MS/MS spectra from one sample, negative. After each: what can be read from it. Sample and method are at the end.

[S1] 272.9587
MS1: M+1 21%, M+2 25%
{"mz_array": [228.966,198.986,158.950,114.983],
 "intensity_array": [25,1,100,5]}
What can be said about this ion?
Likely inorganic or metal-containing ion. A better scan would help confirm this. Retention time: 10.3 min. Energy setting: 35.

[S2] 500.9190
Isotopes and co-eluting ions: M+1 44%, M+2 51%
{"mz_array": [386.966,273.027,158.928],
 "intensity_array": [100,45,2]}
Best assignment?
Likely inorganic or metal-containing ion. A better scan would help confirm this. Retention time: 10.3 min. Energy setting: 35.

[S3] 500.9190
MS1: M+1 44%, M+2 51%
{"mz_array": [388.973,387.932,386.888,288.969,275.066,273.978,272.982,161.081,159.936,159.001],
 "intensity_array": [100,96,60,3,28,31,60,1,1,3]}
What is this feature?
Likely inorganic or metal-containing ion. Retention time: 10.3 min. Energy setting: 35.

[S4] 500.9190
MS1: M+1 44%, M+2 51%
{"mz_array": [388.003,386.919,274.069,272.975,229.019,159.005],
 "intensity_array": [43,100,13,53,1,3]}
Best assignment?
Likely inorganic or metal-containing ion. A better scan would help confirm this. Retention time: 10.3 min. Energy setting: 35.

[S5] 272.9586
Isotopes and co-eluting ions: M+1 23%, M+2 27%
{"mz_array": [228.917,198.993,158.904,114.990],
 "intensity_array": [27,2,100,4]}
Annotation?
Likely inorganic or metal-containing ion. Retention time: 10.3 min. Energy setting: 35.

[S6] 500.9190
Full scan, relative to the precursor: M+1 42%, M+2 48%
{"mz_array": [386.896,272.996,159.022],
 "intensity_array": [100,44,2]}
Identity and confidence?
Likely inorganic or metal-containing ion. A better scan would help confirm this. Retention time: 10.3 min. Energy setting: 35.

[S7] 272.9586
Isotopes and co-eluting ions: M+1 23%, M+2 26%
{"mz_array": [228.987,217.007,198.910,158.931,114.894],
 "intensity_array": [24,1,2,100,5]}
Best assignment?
Likely inorganic or metal-containing ion. Retention time: 10.4 min. Energy setting: 35.

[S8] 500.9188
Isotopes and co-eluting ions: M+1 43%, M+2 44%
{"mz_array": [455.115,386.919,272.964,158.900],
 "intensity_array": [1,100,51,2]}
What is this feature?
Likely inorganic or metal-containing ion. Retention time: 10.4 min. Energy setting: 35.

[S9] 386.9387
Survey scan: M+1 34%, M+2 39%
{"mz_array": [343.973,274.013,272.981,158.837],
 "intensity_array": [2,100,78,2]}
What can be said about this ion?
Likely inorganic or metal-containing ion. A better scan would help confirm this. Retention time: 10.4 min. Energy setting: 35.

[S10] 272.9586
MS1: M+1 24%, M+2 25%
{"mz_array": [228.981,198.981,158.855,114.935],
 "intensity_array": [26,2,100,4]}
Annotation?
Likely inorganic or metal-containing ion. Retention time: 10.4 min. Energy setting: 35.

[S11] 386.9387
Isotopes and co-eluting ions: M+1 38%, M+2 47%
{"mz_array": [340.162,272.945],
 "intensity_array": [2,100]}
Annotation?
Likely inorganic or metal-containing ion. A better scan would help confirm this. Retention time: 10.4 min. Energy setting: 35.

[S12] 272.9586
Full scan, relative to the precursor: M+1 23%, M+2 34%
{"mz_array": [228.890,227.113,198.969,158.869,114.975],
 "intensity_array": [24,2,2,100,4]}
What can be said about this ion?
Likely inorganic or metal-containing ion. Retention time: 10.5 min. Energy setting: 35.

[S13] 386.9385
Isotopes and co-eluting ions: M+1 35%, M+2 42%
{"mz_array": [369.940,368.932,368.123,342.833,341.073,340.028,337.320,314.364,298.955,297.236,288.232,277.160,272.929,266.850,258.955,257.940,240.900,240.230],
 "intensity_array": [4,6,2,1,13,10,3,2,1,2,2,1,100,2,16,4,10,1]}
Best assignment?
Likely inorganic or metal-containing ion. Retention time: 10.5 min. Energy setting: 35.

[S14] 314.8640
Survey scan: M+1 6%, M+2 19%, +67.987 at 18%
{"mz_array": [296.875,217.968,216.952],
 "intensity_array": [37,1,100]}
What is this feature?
Likely inorganic or metal-containing ion. A better scan would help confirm this. Retention time: 10.6 min. Energy setting: 35.

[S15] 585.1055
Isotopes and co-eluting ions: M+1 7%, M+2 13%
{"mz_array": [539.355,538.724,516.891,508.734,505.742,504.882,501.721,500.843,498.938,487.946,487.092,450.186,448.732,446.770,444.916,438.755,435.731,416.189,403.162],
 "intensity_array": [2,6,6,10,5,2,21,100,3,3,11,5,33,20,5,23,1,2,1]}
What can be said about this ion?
Likely inorganic or metal-containing ion. Retention time: 10.6 min. Energy setting: 35.

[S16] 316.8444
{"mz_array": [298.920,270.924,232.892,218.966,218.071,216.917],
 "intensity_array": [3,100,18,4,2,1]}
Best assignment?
Likely inorganic or metal-containing ion. A better scan would help confirm this. Retention time: 10.6 min. Energy setting: 35.

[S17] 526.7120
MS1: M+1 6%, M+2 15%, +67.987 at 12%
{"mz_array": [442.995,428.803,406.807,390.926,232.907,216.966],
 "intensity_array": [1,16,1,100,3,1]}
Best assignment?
Likely inorganic or metal-containing ion. Retention time: 10.6 min. Energy setting: 35.

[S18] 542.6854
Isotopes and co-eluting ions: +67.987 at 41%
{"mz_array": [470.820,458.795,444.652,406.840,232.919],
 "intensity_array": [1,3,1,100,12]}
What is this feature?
Likely inorganic or metal-containing ion. Retention time: 10.7 min. Energy setting: 35.

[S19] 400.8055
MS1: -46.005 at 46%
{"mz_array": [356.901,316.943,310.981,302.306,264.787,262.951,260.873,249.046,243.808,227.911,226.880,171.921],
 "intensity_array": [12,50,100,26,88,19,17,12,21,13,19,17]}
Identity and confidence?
Likely inorganic or metal-containing ion. Retention time: 10.7 min. Energy setting: 35.

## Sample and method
Listed for the study as a whole: Petroselinum crispum, blank sample
MS platform: LTQ-FT (Thermo Fisher Scientific)
This injection: treatment: cultivation shelf grown; cultivar: Paramount; tissue: root
Dataset: LC-MS analysis of parsley
Repository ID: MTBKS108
